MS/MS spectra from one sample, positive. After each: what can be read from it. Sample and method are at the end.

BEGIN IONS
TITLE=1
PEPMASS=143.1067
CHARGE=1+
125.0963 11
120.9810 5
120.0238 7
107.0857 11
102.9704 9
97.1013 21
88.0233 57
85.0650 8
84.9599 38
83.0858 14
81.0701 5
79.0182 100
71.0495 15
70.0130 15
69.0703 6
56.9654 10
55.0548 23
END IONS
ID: The ion is C8H15O2+. May be an in-source fragment. Some main peaks are unassigned, so the spectrum may be mixed. Observed at 135 s.

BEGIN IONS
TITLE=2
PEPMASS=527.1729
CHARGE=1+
527.1747 100 C22H32NaO13+ precursor
318.1416 17
317.1391 42 C18H21O5+
317.0849 44 C11H18NaO9+
300.1312 5
299.1283 12
283.1515 18 C13H24NaO5+
273.1130 8 C16H17O4+
271.0949 8 C14H16NaO4+
267.1566 16 C13H24NaO4+
233.0776 9 C11H14NaO4+
207.1020 11 C12H15O3+
190.0946 6
189.0911 22 C12H13O2+
175.0758 19 C11H11O2+
164.0793 11
163.0757 77 C10H11O2+
161.0965 4 C11H13O+
161.0602 4 C10H9O2+
151.0757 25 C9H11O2+
149.0600 6 C9H9O2+
138.0631 5
137.0599 35 C8H9O2+
131.0494 5 C9H7O+
85.0285 4 C4H5O2+
END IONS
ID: Likely formula C22H32O13 ([M+Na]+, ion C22H32NaO13+). A better scan would help confirm this. Observed at 134 s.
Structure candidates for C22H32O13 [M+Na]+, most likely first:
- 0.14 COc1cc(C=CCO)cc(OC)c1OC1OC(COC2OCC(O)(CO)C2O)C(O)C(O)C1O
- 0.86 none of these

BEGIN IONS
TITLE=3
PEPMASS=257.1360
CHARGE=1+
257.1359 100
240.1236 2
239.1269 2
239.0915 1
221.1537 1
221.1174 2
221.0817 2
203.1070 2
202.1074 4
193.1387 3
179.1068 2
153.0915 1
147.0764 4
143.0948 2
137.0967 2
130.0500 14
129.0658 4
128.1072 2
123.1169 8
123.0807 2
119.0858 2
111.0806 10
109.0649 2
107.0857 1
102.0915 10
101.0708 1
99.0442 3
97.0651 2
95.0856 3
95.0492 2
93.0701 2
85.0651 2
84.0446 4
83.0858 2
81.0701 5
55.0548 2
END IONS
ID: The ion is C11H22NaO5+. Another ion of the same compound would help confirm this. Observed at 136 s.

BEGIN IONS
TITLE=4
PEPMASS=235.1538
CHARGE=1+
217.1438 46 C11H21O4+
143.1069 27 C8H15O2+
125.0963 100 C8H13O+
107.0857 29 C8H11+
97.1013 94 C7H13+
83.0858 29 C6H11+
81.0702 12 C6H9+
79.0545 19 C6H7+
69.0703 7 C5H9+
69.0340 7 C4H5O+
67.0547 8 C5H7+
55.0548 31 C4H7+
END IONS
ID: A weak lead: MG 8:0;O, C11H22O5, [M+H]+. Observed at 137 s.

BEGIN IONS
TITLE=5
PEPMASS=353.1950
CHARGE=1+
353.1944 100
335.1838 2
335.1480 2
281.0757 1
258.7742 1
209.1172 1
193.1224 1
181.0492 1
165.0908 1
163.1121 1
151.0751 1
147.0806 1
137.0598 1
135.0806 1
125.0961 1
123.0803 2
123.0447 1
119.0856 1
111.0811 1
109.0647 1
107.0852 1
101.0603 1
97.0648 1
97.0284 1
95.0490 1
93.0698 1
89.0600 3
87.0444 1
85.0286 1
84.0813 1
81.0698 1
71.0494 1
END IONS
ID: Losses from the precursor: H2O to 335.1838. Fragments with one fitting formula: 163.1121 C11H15O+, 123.0447 C7H7O2+, 119.0856 C9H11+, 111.0811 C7H11O+, 107.0852 C8H11+, 101.0603 C5H9O2+, 93.0698 C7H9+, 89.0600 C4H9O2+, 87.0444 C4H7O2+, 85.0286 C4H5O2+, 84.0813 C5H10N+, 81.0698 C6H9+, 71.0494 C4H7O+. Commonly read as 89.0600 (polyethylene glycol unit), 84.0813 (lysine or pipecolate immonium), though other structures fit. Observed at 133 s.

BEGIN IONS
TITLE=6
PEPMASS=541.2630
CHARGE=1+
541.2626 100 C22H46KO12+ precursor
485.3031 2
325.0921 2
273.1126 1 C16H17O4+
220.1053 3
219.1020 14 C13H15O3+
199.0603 1 C9H11O5+
189.0906 1 C12H13O2+
182.0531 1
181.0498 22 C9H9O4+
179.0704 4 C10H11O3+
155.0703 1 C8H11O3+
151.0394 6 C8H7O3+
140.0681 1
137.0600 2 C8H9O2+
125.0595 1 C7H9O2+
END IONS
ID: Likely undecaethylene glycol, OCCOCCOCCOCCOCCOCCOCCOCCOCCOCCOCCO (C22H46O12, [M+K]+). Another ion of the same compound would help confirm this. Observed at 140 s.

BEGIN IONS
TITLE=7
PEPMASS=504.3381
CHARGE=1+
504.3388 7 C22H50NO11+ precursor
459.2807 16 C20H43O11+
177.1124 23 C8H17O4+
133.0861 76 C6H13O3+
89.0599 100 C4H9O2+
87.0443 6 C4H7O2+
END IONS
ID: [M+NH4]+ of C22H46O11; best candidate, uncertain: CCOCCOCCOCCOCCOCCOCCOCCOCCOCCOCCO. Class: Organooxygen compounds. Observed at 134 s.
Structure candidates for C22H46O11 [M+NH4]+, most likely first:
- 0.64 CCOCCOCCOCCOCCOCCOCCOCCOCCOCCOCCO
- 0.03 OCCOCCOCCOCCOCCCCOCCOCCOCCOCCOCCO
- 0.33 none of these

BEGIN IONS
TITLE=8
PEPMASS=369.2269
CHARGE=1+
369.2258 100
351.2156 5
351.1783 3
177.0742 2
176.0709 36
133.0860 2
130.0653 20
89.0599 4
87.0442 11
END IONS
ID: Ion formula probably C18H34NaO6+. A better scan would help confirm this. Observed at 138 s.

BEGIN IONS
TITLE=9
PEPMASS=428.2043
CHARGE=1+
428.2043 17 C17H35NO9P+ precursor
410.1938 6 C17H33NO8P+
184.0736 100 C5H15NO4P+
125.0000 5 C2H6O4P+
104.1071 92 C5H14NO+
86.0966 16 C5H12N+
60.0813 4 C3H10N+
END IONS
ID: Likely the lipid LPC 9:1;O2 (C17H34NO9P, [M+H]+). Observed at 133 s.

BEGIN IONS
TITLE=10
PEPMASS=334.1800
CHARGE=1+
334.1781 14 C16H29ClNO4+ precursor
123.1170 17 C9H15+
120.0577 100 C5H11ClN+
81.0702 5 C6H9+
END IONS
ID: Likely formula C16H28ClNO4 ([M+H]+, ion C16H29ClNO4+). Observed at 133 s.
Structure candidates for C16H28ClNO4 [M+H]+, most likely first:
- 0.14 CC1(C)CC(OC(=O)CCCC(=O)O)CC(C)(C)N1CCCl (in silico)
- 0.86 none of these

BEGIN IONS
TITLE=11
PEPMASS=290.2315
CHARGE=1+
262.1670 15
255.1233 17
250.1548 35
227.1640 15 C13H23O3+
209.1537 32 C13H21O2+
202.1076 40
183.1383 11
174.0782 14
169.0862 11
149.0962 12 C10H13O+
145.0497 17 C6H9O4+
143.0944 100
141.0909 15 C8H13O2+
137.0599 10 C8H9O2+
133.1014 11 C10H13+
127.1120 11 C8H15O+
125.0963 14 C8H13O+
123.1169 40 C9H15+
123.0806 16 C8H11O+
121.1012 10
118.0866 13
114.0914 12
111.0806 13 C7H11O+
109.1014 11 C8H13+
109.0650 10 C7H9O+
107.0856 13 C8H11+
102.0916 26
99.0442 28 C5H7O2+
97.0650 23 C6H9O+
95.0856 15 C7H11+
85.0650 10 C5H9O+
84.0811 18
81.0702 26 C6H9+
74.0605 18
72.0811 16
58.0656 13
END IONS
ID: Ion formula probably C15H32NO4+. A better scan would help confirm this. Observed at 143 s.

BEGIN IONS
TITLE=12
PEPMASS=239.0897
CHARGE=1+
239.0893 100 C10H16NaO5+ precursor
235.0859 8
221.1180 5
217.0751 18
215.0595 2
203.1065 3
199.0640 5
193.1227 2
193.0384 5
181.0860 5 C10H13O3+
179.1068 5
175.1119 2
175.0280 11
163.0756 2 C10H11O2+
161.0965 4
153.0912 7 C9H13O2+
137.0960 2 C9H13O+
135.0804 4 C9H11O+
133.1012 3
125.0960 2 C8H13O+
125.0601 2 C7H9O2+
123.0807 4 C8H11O+
119.0856 3 C9H11+
111.0805 4 C7H11O+
109.0649 5 C7H9O+
107.0856 3 C8H11+
105.0701 2 C8H9+
99.0441 5 C5H7O2+
97.0648 2 C6H9O+
95.0856 3 C7H11+
95.0492 9 C6H7O+
93.0700 2 C7H9+
89.0599 3 C4H9O2+
81.0702 2 C6H9+
71.0495 2 C4H7O+
56.9653 3
END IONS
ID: Likely formula C10H16O5 ([M+Na]+, ion C10H16NaO5+). Another ion of the same compound would help confirm this. Observed at 141 s.

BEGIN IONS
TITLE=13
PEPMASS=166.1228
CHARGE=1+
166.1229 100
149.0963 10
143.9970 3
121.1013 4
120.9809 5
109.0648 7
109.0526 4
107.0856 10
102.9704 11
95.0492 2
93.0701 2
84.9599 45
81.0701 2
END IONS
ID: The ion is C10H16NO+. Observed at 136 s.

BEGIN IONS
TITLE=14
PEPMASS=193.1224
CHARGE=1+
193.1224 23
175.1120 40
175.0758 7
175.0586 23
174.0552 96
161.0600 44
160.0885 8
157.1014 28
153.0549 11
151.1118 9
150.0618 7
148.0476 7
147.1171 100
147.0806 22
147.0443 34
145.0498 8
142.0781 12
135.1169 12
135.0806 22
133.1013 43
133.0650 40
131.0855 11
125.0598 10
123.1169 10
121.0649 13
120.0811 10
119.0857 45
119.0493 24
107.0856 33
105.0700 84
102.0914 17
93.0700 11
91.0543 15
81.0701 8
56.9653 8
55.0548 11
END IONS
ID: Losses from the precursor: H2O to 175.1120, 2 H2O to 157.1014, CH2O2 to 147.1171, C2H4O2 to 133.1013. Fragments with one fitting formula: 147.1171 C11H15+, 135.1169 C10H15+, 133.1013 C10H13+, 131.0855 C10H11+, 123.1169 C9H15+, 120.0811 C8H10N+, 119.0857 C9H11+, 107.0856 C8H11+, 105.0700 C8H9+, 93.0700 C7H9+, 91.0543 C7H7+, 81.0701 C6H9+, 55.0548 C4H7+. Commonly read as 91.0543 (benzyl or tropylium), though other structures fit. Observed at 133 s.

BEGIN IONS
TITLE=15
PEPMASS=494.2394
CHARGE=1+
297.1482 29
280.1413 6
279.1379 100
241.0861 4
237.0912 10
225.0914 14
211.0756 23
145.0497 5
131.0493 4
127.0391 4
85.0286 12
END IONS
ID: Likely formula C25H32O9 ([M+NH4]+, ion C25H36NO9+). Some main peaks are unassigned, so the spectrum may be mixed. Observed at 141 s.

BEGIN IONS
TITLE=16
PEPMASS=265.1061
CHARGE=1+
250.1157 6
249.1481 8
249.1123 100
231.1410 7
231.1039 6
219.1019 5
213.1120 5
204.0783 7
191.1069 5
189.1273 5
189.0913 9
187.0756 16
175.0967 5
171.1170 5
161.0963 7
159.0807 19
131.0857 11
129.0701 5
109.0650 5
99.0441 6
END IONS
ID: Ranked ion formulas (unconfirmed): C14H17O5+ 0.64. If C14H17O5+: fragment formulas: 219.1019 C13H15O3+, 191.1069 C12H15O2+, 189.0913 C12H13O2+, 187.0756 C12H11O2+, 161.0963 C11H13O+, 159.0807 C11H11O+, 131.0857 C10H11+, 129.0701 C10H9+, 109.0650 C7H9O+, 99.0441 C5H7O2+. Observed at 138 s.

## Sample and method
Sample origin: Homo sapiens
Instrument: Q Exactive
Study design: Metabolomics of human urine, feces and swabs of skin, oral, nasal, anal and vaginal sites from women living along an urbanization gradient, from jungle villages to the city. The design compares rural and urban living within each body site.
This injection: extract: ethanol-water (9:1); method: C18 positive ESI, Q Exactive; clinical group: healthy; material: vagina
Study: Amerindians UrbanizationGradient
